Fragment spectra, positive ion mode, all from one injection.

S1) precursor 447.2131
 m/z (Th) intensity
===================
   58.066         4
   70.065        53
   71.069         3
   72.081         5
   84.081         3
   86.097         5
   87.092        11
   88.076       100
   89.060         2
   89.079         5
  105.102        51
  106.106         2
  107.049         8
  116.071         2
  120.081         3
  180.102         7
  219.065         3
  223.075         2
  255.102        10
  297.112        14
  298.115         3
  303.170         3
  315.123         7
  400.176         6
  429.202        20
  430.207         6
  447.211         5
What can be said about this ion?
Tentative composition C23H31N2O7+. Confidence 0.65. RT 2.7 min.
Assigned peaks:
- 70.065 = C4H8N+
- 72.081 = C4H10N+
- 86.097 = C5H12N+
- 87.092 = C4H11N2+
- 88.076 = C4H10NO+
- 105.102 = C4H13N2O+
- 107.049 = C7H7O+
- 180.102 = C10H14NO2+
- 255.102 = C16H15O3+
- 297.112 = C18H17O4+
- 315.123 = C18H19O5+
- 400.176 = C22H26NO6+ loss of CH5NO
- 429.202 = C23H29N2O6+ loss of H2O
- 447.211 = C23H31N2O7+ precursor

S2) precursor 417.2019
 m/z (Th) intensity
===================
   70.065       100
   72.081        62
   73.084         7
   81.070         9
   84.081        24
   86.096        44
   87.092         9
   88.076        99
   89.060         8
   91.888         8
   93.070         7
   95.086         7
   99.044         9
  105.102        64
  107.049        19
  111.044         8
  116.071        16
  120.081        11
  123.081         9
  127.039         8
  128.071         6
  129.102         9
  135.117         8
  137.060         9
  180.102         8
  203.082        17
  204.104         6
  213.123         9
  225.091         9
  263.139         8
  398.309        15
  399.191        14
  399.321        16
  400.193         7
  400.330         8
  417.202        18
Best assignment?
Tentative composition C22H29N2O6+. Confidence 0.60. RT 2.7 min.
Assigned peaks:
- 70.065 = C4H8N+
- 72.081 = C4H10N+
- 81.070 = C6H9+
- 84.081 = C5H10N+
- 86.096 = C5H12N+
- 87.092 = C4H11N2+
- 88.076 = C4H10NO+
- 93.070 = C7H9+
- 95.086 = C7H11+
- 99.044 = C5H7O2+
- 105.102 = C4H13N2O+
- 107.049 = C7H7O+
- 111.044 = C6H7O2+
- 116.071 = C5H10NO2+
- 120.081 = C8H10N+
- 123.081 = C8H11O+
- 127.039 = C6H7O3+
- 128.071 = C6H10NO2+
- 129.102 = C6H13N2O+
- 135.117 = C10H15+
- 137.060 = C8H9O2+
- 180.102 = C10H14NO2+
- 203.082 = C11H11N2O2+
- 213.123 = C10H17N2O3+
- 225.091 = C15H13O2+
- 263.139 = C14H19N2O3+
- 399.191 = C22H27N2O5+ loss of H2O
- 417.202 = C22H29N2O6+ precursor

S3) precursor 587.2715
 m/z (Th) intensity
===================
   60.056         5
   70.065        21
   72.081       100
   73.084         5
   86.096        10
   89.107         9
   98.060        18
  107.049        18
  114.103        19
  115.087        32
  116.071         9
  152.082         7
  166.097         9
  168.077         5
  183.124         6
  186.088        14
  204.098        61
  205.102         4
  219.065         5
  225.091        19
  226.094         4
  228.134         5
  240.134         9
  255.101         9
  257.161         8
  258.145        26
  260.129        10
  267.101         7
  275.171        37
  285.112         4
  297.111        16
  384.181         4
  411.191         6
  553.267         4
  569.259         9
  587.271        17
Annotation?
Small ions: 168.077 C7H10N3O2+, 166.097 C8H12N3O+, 152.082 C7H10N3O+, 116.071 C5H10NO2+, 115.087 C5H11N2O+, 114.103 C5H12N3+, 107.049 C7H7O+, 98.060 C5H8NO+, 89.107 C4H13N2+, 86.096 C5H12N+, 72.081 C4H10N+, 70.065 C4H8N+. Possible markers: 70.065 (proline immonium). Tentative formulas, best first: C29H39N4O9+, score 0.22. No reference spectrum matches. RT 2.8 min.

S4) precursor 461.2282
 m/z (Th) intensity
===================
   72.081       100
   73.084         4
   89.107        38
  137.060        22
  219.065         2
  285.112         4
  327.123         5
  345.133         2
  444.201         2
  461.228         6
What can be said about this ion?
Tentative formulas, best first: C24H33N2O7+, score 0.84. Under C24H33N2O7+: assigned ions: 327.123 C19H19O5+, 285.112 C17H17O4+, 137.060 C8H9O2+, 89.107 C4H13N2+, 72.081 C4H10N+. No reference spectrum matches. RT 2.8 min.

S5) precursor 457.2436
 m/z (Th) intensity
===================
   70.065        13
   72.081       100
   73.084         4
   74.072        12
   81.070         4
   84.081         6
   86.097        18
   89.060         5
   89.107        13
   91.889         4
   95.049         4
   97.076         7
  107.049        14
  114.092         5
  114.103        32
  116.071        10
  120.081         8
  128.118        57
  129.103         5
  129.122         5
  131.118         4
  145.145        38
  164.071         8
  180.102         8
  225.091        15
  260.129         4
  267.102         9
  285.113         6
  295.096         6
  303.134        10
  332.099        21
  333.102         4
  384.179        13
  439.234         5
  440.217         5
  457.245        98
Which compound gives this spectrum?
Small ions: 145.145 C6H17N4+, 129.103 C6H13N2O+, 128.118 C6H14N3+, 120.081 C8H10N+, 116.071 C5H10NO2+, 114.103 C5H12N3+, 107.049 C7H7O+, 97.076 C5H9N2+, 89.107 C4H13N2+, 86.097 C5H12N+, 84.081 C5H10N+, 74.072 C2H8N3+, 72.081 C4H10N+, 70.065 C4H8N+. Possible markers: 86.097 (leucine or isoleucine immonium). Tentative formulas, best first: C24H33N4O5+, score 0.42. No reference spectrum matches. RT 2.9 min.

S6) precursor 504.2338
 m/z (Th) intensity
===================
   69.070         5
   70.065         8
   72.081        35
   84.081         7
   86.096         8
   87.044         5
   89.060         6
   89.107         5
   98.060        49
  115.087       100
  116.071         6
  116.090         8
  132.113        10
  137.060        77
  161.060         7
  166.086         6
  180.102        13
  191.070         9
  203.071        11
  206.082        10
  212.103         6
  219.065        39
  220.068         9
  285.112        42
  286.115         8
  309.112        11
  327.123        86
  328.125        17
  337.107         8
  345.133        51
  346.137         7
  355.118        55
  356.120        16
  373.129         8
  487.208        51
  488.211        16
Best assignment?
Tentative composition C25H34N3O8+. Confidence 0.85. RT 3.1 min.
Assigned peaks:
- 69.070 = C5H9+
- 70.065 = C4H8N+
- 72.081 = C4H10N+
- 84.081 = C5H10N+
- 86.096 = C5H12N+
- 87.044 = C4H7O2+
- 89.060 = C4H9O2+
- 89.107 = C4H13N2+
- 98.060 = C5H8NO+
- 115.087 = C5H11N2O+
- 116.071 = C5H10NO2+
- 132.113 = C5H14N3O+
- 137.060 = C8H9O2+
- 161.060 = C10H9O2+
- 166.086 = C9H12NO2+
- 180.102 = C10H14NO2+
- 191.070 = C11H11O3+
- 203.071 = C12H11O3+
- 206.082 = C11H12NO3+
- 212.103 = C9H14N3O3+
- 219.065 = C12H11O4+
- 285.112 = C17H17O4+
- 309.112 = C19H17O4+
- 327.123 = C19H19O5+
- 345.133 = C19H21O6+
- 355.118 = C20H19O6+
- 373.129 = C20H21O7+
- 487.208 = C25H31N2O8+ loss of NH3

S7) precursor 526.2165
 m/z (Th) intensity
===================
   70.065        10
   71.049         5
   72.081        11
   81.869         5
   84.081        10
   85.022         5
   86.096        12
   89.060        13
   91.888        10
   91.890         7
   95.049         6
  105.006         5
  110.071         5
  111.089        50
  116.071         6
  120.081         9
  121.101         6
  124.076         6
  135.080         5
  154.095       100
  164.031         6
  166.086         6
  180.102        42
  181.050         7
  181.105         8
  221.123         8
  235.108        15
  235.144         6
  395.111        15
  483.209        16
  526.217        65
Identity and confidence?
Tentative composition C25H33N3NaO8+. Another ion of the same compound would help confirm this. Confidence 0.84. RT 3.1 min.
Assigned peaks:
- 70.065 = C4H8N+
- 71.049 = C4H7O+
- 72.081 = C4H10N+
- 84.081 = C5H10N+
- 86.096 = C5H12N+
- 89.060 = C4H9O2+
- 95.049 = C6H7O+
- 105.006 = C3H2N2NaO+
- 110.071 = C5H8N3+
- 111.089 = C4H12N2Na+
- 116.071 = C5H10NO2+
- 120.081 = C8H10N+
- 121.101 = C9H13+
- 124.076 = C7H10NO+
- 135.080 = C9H11O+
- 154.095 = C5H13N3NaO+
- 164.031 = C3H6N3O5+
- 166.086 = C9H12NO2+
- 180.102 = C10H14NO2+
- 181.050 = C9H9O4+
- 235.108 = C12H15N2O3+
- 235.144 = C13H19N2O2+
- 395.111 = C20H20NaO7+
- 483.209 = C24H32N2NaO7+ loss of HNCO
- 526.217 = C25H33N3NaO8+ precursor

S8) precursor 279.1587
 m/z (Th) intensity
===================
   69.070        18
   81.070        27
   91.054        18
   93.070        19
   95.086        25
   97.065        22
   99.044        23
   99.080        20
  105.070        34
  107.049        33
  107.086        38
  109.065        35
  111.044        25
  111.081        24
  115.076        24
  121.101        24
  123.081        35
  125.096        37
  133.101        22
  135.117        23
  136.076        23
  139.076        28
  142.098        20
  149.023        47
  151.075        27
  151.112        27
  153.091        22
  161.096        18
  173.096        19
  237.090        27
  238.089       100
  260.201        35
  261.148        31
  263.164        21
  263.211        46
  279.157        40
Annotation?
Likely formula C16H22O4 ([M+H]+, ion C16H23O4+). Confidence 0.84. RT 3.4 min.
Assigned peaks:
- 69.070 = C5H9+
- 81.070 = C6H9+
- 91.054 = C7H7+
- 93.070 = C7H9+
- 95.086 = C7H11+
- 97.065 = C6H9O+
- 99.044 = C5H7O2+
- 99.080 = C6H11O+
- 105.070 = C8H9+
- 107.049 = C7H7O+
- 107.086 = C8H11+
- 109.065 = C7H9O+
- 111.044 = C6H7O2+
- 111.081 = C7H11O+
- 115.076 = C6H11O2+
- 121.101 = C9H13+
- 123.081 = C8H11O+
- 125.096 = C8H13O+
- 133.101 = C10H13+
- 135.117 = C10H15+
- 139.076 = C8H11O2+
- 149.023 = C8H5O3+
- 151.075 = C9H11O2+
- 151.112 = C10H15O+
- 153.091 = C9H13O2+
- 161.096 = C11H13O+
- 173.096 = C12H13O+
- 261.148 = C16H21O3+ loss of H2O
- 279.157 = C16H23O4+ precursor

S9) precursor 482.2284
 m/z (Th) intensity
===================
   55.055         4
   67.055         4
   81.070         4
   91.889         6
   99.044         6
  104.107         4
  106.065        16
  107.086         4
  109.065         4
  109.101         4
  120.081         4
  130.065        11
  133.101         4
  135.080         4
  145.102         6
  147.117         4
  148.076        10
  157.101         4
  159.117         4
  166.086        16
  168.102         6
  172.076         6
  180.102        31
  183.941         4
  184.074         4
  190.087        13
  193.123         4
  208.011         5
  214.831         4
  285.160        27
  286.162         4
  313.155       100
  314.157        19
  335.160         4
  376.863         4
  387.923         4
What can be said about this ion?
Tentative composition C26H32N3O6+. A better scan would help confirm this. Confidence 0.59. RT 3.8 min.
Assigned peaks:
- 99.044 = C5H7O2+
- 106.065 = C7H8N+
- 109.065 = C7H9O+
- 109.101 = C8H13+
- 120.081 = C8H10N+
- 130.065 = C9H8N+
- 133.101 = C10H13+
- 145.102 = C11H13+
- 147.117 = C11H15+
- 148.076 = C9H10NO+
- 159.117 = C12H15+
- 166.086 = C9H12NO2+
- 168.102 = C9H14NO2+
- 172.076 = C11H10NO+
- 180.102 = C10H14NO2+
- 190.087 = C11H12NO2+
- 285.160 = C17H21N2O2+
- 313.155 = C18H21N2O3+
- 335.160 = C17H23N2O5+

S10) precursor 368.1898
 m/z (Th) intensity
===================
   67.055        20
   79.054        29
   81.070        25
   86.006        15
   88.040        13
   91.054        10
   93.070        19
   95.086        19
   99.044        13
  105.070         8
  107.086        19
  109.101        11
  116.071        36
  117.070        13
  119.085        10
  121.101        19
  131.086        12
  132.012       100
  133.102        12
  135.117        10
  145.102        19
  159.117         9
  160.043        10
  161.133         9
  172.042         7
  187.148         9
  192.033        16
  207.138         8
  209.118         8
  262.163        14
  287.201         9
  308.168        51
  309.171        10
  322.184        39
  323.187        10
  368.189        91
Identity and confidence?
Likely formula C19H29NO4S ([M+H]+, ion C19H30NO4S+). Confidence 0.89. RT 4.0 min.
Assigned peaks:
- 67.055 = C5H7+
- 79.054 = C6H7+
- 81.070 = C6H9+
- 86.006 = C3H4NS+
- 88.040 = C3H6NO2+
- 91.054 = C7H7+
- 93.070 = C7H9+
- 95.086 = C7H11+
- 99.044 = C5H7O2+
- 105.070 = C8H9+
- 107.086 = C8H11+
- 109.101 = C8H13+
- 116.071 = C5H10NO2+
- 117.070 = C9H9+
- 119.085 = C9H11+
- 121.101 = C9H13+
- 131.086 = C10H11+
- 132.012 = C4H6NO2S+
- 133.102 = C10H13+
- 135.117 = C10H15+
- 145.102 = C11H13+
- 159.117 = C12H15+
- 160.043 = C6H10NO2S+
- 161.133 = C12H17+
- 172.042 = C7H10NO2S+
- 187.148 = C14H19+
- 192.033 = C6H10NO4S+
- 207.138 = C13H19O2+
- 209.118 = C12H17O3+
- 262.163 = C16H24NS+
- 287.201 = C19H27O2+ loss of H3NO2S
- 308.168 = C17H26NO2S+ loss of C2H4O2
- 322.184 = C18H28NO2S+ loss of CH2O2
- 368.189 = C19H30NO4S+ precursor

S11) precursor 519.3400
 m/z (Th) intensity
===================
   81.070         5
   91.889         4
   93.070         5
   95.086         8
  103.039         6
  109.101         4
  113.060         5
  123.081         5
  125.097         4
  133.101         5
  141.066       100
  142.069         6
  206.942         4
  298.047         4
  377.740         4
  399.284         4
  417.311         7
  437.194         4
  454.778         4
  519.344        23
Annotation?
Small ions: 141.066 C6H9N2O2+, 133.101 C10H13+, 103.039 C4H7O3+, 95.086 C7H11+, 93.070 C7H9+, 81.070 C6H9+. No confident formula. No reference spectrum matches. RT 4.7 min.

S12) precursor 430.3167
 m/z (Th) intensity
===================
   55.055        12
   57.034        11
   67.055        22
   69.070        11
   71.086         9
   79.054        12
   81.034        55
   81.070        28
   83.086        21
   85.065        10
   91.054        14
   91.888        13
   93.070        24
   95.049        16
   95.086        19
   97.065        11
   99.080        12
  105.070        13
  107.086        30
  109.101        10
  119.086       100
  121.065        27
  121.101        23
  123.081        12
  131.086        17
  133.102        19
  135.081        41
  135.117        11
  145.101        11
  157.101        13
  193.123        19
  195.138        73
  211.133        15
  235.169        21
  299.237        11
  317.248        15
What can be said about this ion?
Tentative composition C23H44NO6+. Confidence 0.63. RT 4.9 min.
Assigned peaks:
- 55.055 = C4H7+
- 57.034 = C3H5O+
- 67.055 = C5H7+
- 69.070 = C5H9+
- 71.086 = C5H11+
- 79.054 = C6H7+
- 81.034 = C5H5O+
- 81.070 = C6H9+
- 83.086 = C6H11+
- 85.065 = C5H9O+
- 91.054 = C7H7+
- 93.070 = C7H9+
- 95.049 = C6H7O+
- 95.086 = C7H11+
- 97.065 = C6H9O+
- 99.080 = C6H11O+
- 105.070 = C8H9+
- 107.086 = C8H11+
- 109.101 = C8H13+
- 119.086 = C9H11+
- 121.065 = C8H9O+
- 121.101 = C9H13+
- 123.081 = C8H11O+
- 131.086 = C10H11+
- 133.102 = C10H13+
- 135.081 = C9H11O+
- 135.117 = C10H15+
- 145.101 = C11H13+
- 157.101 = C12H13+
- 193.123 = C12H17O2+
- 195.138 = C12H19O2+
- 211.133 = C12H19O3+
- 235.169 = C15H23O2+
- 299.237 = C21H31O+
- 317.248 = C21H33O2+

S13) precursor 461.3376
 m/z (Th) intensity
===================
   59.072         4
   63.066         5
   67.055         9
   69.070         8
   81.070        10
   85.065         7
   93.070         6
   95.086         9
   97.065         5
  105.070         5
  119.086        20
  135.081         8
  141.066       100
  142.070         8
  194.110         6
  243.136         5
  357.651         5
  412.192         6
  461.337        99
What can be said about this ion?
Tentative composition C27H45N2O4+. Confidence 0.51. RT 5.1 min.
Assigned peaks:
- 67.055 = C5H7+
- 69.070 = C5H9+
- 81.070 = C6H9+
- 85.065 = C5H9O+
- 93.070 = C7H9+
- 95.086 = C7H11+
- 97.065 = C6H9O+
- 105.070 = C8H9+
- 119.086 = C9H11+
- 135.081 = C9H11O+
- 141.066 = C6H9N2O2+
- 461.337 = C27H45N2O4+ precursor

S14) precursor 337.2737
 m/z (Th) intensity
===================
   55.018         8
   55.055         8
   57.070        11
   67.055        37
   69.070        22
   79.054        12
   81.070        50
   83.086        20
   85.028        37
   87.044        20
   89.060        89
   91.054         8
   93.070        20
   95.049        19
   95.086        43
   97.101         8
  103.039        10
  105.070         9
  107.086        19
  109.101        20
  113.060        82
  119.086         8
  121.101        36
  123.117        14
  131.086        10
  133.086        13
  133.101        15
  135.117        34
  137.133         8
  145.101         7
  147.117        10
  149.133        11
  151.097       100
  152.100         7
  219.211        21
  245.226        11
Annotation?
The ion is C21H37O3+. Confidence 0.99. RT 6.1 min.
Candidates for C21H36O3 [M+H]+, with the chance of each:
- CCCCCC=CCC=CCCCCCC=CC(=O)CC(O)CO (in silico): 0.14
- CCCCCCCCC=CC=C(C)C1CCCC(CC(=O)OC)O1: 0.03
- something else: 0.83
Assigned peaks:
- 55.018 = C3H3O+
- 55.055 = C4H7+
- 57.070 = C4H9+
- 67.055 = C5H7+
- 69.070 = C5H9+
- 79.054 = C6H7+
- 81.070 = C6H9+
- 83.086 = C6H11+
- 85.028 = C4H5O2+
- 87.044 = C4H7O2+
- 91.054 = C7H7+
- 93.070 = C7H9+
- 95.049 = C6H7O+
- 95.086 = C7H11+
- 97.101 = C7H13+
- 103.039 = C4H7O3+
- 105.070 = C8H9+
- 107.086 = C8H11+
- 109.101 = C8H13+
- 113.060 = C6H9O2+
- 119.086 = C9H11+
- 121.101 = C9H13+
- 123.117 = C9H15+
- 131.086 = C10H11+
- 133.101 = C10H13+
- 135.117 = C10H15+
- 137.133 = C10H17+
- 145.101 = C11H13+
- 147.117 = C11H15+
- 149.133 = C11H17+
- 219.211 = C16H27+
- 245.226 = C18H29+ loss of C3H8O3

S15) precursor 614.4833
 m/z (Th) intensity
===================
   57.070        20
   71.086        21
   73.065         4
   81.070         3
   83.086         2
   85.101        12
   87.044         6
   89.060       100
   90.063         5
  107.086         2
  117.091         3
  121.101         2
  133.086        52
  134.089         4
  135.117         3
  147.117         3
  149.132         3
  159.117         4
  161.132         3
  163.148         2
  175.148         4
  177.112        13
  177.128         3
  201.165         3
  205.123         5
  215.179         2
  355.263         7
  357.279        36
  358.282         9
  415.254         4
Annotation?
Tentatively CCCCCCCCCCCCCOCCOCCOCCOCCOCCOCCOCCOCCOCCO or a related isomer (C31H64O10, [M+NH4]+). Class: Organooxygen compounds. Confidence 0.50. RT 6.2 min.
Candidates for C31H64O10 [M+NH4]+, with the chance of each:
- CCCCCCCCCCCCCOCCOCCOCCOCCOCCOCCOCCOCCOCCO: 0.38
- something else: 0.62
Assigned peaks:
- 57.070 = C4H9+
- 71.086 = C5H11+
- 73.065 = C4H9O+
- 85.101 = C6H13+
- 87.044 = C4H7O2+
- 89.060 = C4H9O2+
- 133.086 = C6H13O3+
- 159.117 = C12H15+
- 177.112 = C8H17O4+
- 205.123 = C13H17O2+

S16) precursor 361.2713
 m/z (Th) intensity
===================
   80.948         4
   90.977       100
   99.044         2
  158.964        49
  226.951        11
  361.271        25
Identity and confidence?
The ion is C21H38NaO3+. Another ion of the same compound would help confirm this. Much of the strong signal is not assigned to this ion. RT 6.3 min.

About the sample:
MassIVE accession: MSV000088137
